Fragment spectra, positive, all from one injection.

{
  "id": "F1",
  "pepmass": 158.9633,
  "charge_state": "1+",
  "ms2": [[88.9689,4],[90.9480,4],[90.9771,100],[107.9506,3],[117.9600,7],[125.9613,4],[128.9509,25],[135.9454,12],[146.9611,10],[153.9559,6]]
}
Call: Likely inorganic or metal-containing ion. RT 5.8 min.

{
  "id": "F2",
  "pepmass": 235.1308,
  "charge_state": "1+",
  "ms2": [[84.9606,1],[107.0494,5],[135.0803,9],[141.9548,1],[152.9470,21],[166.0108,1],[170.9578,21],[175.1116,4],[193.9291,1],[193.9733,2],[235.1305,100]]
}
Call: Composition C12H20NaO3+; not identified further. Another ion of the same compound would help confirm this. RT 5.8 min.

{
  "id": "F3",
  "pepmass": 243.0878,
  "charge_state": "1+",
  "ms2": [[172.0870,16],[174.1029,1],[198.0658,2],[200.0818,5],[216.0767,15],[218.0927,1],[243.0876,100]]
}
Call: Likely lumichrome, Cc1cc2nc3[nH]c(=O)[nH]c(=O)c3nc2cc1C (C12H10N4O2, [M+H]+). Class: Pteridines and derivatives. RT 5.9 min.
Peak assignments: 172.0870: C10H10N3+; 198.0658: C11H8N3O+; 200.0818: C11H10N3O+; 216.0767: C11H10N3O2+; 243.0876: C12H11N4O2+ (precursor)
Candidates for C12H10N4O2 [M+H]+, with the chance of each: lumichrome, Cc1cc2nc3[nH]c(=O)[nH]c(=O)c3nc2cc1C 0.77; something else 0.23

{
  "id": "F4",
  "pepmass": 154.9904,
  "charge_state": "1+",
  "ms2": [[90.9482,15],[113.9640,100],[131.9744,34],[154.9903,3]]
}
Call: Likely inorganic or metal-containing ion. RT 6.0 min.

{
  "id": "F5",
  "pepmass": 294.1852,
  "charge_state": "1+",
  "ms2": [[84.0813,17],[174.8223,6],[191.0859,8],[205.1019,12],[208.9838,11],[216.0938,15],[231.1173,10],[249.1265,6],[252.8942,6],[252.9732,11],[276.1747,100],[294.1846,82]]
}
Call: [M+H]+ of C20H23NO; best candidate, uncertain: E-10-Hydroxyamitriptyline, CN(C)CCC=C1c2ccccc2CC(O)c2ccccc21. RT 6.0 min.
Peak assignments: 84.0813: C5H10N+; 191.0859: C15H11+; 205.1019: C16H13+; 216.0938: C17H12+•; 231.1173: C18H15+; 276.1747: C20H22N+; 294.1846: C20H24NO+ (precursor)
Candidates for C20H23NO [M+H]+, with the chance of each: E-10-Hydroxyamitriptyline, CN(C)CCC=C1c2ccccc2CC(O)c2ccccc21 0.54; CN(C)CCCC1(O)C=c2ccccc2=Cc2ccccc21 0.10; something else 0.36

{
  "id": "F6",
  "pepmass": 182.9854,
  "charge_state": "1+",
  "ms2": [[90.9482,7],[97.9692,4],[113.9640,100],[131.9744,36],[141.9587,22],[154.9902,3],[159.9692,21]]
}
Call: Likely inorganic or metal-containing ion. RT 6.1 min.

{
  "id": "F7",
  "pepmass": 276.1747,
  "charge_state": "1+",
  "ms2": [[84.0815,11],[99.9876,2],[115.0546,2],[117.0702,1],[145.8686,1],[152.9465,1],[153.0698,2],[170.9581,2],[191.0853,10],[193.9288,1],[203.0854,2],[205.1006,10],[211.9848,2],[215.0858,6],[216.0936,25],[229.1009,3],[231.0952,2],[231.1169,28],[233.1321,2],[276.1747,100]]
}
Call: Likely cyclobenzaprine, CN(C)CCC=C1c2ccccc2C=Cc2ccccc21 or a close isomer (C20H21N, [M+H]+). Class: Dibenzocycloheptenes. RT 6.2 min.
Peak assignments: 84.0815: C5H10N+; 115.0546: C9H7+; 117.0702: C9H9+; 153.0698: C12H9+; 191.0853: C15H11+; 203.0854: C16H11+; 205.1006: C16H13+; 216.0936: C17H12+•; 231.1169: C18H15+; 233.1321: C18H17+; 276.1747: C20H22N+ (precursor)
Candidates for C20H21N [M+H]+, with the chance of each: cyclobenzaprine, CN(C)CCC=C1c2ccccc2C=Cc2ccccc21 0.37; something else 0.63

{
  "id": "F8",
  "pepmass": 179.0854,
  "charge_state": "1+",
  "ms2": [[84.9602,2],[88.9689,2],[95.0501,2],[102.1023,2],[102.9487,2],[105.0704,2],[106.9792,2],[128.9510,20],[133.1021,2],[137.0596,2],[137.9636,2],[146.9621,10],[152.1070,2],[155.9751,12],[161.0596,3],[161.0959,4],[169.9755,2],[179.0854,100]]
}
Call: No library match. No formula scored well. Small ions: 105.0704 C8H9+. RT 6.2 min.

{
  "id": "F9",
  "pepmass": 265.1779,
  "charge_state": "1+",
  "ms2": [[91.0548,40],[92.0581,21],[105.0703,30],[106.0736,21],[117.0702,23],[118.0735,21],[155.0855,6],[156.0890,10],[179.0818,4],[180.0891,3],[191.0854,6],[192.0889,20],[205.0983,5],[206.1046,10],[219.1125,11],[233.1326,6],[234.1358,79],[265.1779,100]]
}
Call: Ion formula probably C19H22N+. The selected precursor is its M+1 isotope peak. RT 6.3 min.

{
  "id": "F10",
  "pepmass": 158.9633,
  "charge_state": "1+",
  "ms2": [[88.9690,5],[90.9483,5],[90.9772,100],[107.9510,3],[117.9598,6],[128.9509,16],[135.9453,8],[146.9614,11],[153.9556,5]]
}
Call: Likely inorganic or metal-containing ion. RT 6.4 min.

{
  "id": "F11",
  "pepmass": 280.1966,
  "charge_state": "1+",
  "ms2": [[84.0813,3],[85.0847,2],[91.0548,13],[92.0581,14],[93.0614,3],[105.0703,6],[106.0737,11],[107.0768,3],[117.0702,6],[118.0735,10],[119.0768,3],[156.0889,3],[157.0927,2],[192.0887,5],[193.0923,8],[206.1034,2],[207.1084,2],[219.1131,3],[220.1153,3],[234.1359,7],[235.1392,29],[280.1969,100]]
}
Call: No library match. No formula scored well. Losses from the precursor: C2H7N to 235.1392. RT 6.4 min.

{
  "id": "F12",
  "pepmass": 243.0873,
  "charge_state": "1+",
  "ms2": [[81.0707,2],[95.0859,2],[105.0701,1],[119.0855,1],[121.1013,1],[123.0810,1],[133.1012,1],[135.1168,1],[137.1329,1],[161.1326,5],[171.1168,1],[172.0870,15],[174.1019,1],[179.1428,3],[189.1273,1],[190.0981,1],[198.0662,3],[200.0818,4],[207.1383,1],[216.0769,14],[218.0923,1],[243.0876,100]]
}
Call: [M+H]+ of C12H10N4O2; best candidate, uncertain: lumichrome, Cc1cc2nc3[nH]c(=O)[nH]c(=O)c3nc2cc1C. Class: Pteridines and derivatives. RT 6.5 min.
Peak assignments: 105.0701: C8H9+; 119.0855: C9H11+; 172.0870: C10H10N3+; 198.0662: C11H8N3O+; 200.0818: C11H10N3O+; 216.0769: C11H10N3O2+; 243.0876: C12H11N4O2+ (precursor)
Candidates for C12H10N4O2 [M+H]+, with the chance of each: lumichrome, Cc1cc2nc3[nH]c(=O)[nH]c(=O)c3nc2cc1C 0.53; 8,9-dimethyl-1H-pyrimido[5,4-c]cinnoline-2,4-dione, Cc1cc2nnc3c(=O)[nH]c(=O)[nH]c3c2cc1C 0.03; something else 0.44

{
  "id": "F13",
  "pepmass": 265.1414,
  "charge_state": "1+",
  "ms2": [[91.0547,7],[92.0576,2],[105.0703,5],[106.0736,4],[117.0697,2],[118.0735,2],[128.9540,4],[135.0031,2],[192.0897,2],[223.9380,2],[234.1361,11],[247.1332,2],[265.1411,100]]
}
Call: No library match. No formula scored well. Small ions: 117.0697 C9H9+. RT 6.5 min.

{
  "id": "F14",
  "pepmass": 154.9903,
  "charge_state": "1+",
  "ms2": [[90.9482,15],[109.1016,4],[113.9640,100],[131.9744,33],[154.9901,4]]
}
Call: Likely inorganic or metal-containing ion. RT 6.6 min.

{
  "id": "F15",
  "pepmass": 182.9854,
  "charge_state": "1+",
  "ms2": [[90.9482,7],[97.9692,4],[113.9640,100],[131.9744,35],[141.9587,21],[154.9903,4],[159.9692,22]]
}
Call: Likely inorganic or metal-containing ion. RT 6.7 min.

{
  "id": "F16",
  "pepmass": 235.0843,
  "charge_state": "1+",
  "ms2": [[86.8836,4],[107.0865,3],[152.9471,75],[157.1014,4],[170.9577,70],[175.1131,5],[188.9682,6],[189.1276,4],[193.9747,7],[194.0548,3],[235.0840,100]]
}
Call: Composition C13H12N2NaO+; not identified further. Another ion of the same compound would help confirm this. Some main peaks are unassigned, so the spectrum may be mixed. RT 6.7 min.

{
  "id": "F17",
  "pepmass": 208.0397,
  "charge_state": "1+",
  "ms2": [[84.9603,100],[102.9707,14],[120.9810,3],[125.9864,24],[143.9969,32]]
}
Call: Probably not a sample metabolite as such: calcium adduct ion, CaC7H10N3O2+. RT 6.8 min.

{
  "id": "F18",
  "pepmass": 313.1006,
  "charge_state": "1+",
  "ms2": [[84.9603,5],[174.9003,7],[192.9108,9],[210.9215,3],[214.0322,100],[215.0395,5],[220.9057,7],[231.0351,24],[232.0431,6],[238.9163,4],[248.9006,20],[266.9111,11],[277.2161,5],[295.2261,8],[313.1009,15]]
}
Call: Ion formula probably C17H17N2O2S+. RT 6.8 min.
Peak assignments: 214.0322: C12H8NOS+; 231.0351: C12H9NO2S+•; 232.0431: C12H10NO2S+; 313.1009: C17H17N2O2S+ (precursor)

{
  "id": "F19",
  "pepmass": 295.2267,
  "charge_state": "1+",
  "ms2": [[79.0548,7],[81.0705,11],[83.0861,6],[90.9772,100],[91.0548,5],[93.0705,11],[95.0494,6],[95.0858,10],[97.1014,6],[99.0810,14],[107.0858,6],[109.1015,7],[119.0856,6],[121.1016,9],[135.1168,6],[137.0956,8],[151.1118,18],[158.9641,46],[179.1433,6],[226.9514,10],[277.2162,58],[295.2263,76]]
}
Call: Composition C18H31O3+; not identified further. RT 6.8 min.

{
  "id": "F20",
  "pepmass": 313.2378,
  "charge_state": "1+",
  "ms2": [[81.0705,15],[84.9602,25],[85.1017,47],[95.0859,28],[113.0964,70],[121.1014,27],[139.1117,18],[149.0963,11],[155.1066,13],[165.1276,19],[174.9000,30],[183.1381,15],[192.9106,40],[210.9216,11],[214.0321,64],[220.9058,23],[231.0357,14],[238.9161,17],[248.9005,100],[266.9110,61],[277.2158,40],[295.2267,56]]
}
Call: Composition C18H33O4+; not identified further. Some main peaks are unassigned, so the spectrum may be mixed. RT 6.9 min.

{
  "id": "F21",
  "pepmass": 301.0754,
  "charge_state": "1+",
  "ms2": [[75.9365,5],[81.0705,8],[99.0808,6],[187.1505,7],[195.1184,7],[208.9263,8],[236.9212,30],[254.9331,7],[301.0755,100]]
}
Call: Ion formula probably C14H13N4O2S+. This scan alone may not settle the call. RT 6.9 min.

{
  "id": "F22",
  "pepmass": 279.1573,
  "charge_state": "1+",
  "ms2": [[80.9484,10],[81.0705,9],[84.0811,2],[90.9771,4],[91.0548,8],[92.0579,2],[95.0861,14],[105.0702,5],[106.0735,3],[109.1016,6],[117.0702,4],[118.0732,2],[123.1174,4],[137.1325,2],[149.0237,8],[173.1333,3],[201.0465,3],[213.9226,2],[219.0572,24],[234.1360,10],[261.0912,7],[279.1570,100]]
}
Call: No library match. No formula scored well. Losses from the precursor: CH3NO to 234.1360. Small ions: 137.1325 C10H17+, 123.1174 C9H15+, 109.1016 C8H13+, 95.0861 C7H11+, 84.0811 C5H10N+, 81.0705 C6H9+. RT 7.2 min.

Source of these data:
Sample origin: Mus musculus
Acquired on: Q Exactive
Study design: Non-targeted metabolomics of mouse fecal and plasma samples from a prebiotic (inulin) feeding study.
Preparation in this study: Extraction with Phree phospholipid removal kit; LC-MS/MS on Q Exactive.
This injection: material: plasma; extract: Phree phospholipid removal kit; treatment: inulin prebiotic
Project: Plasma and Fecal Samples
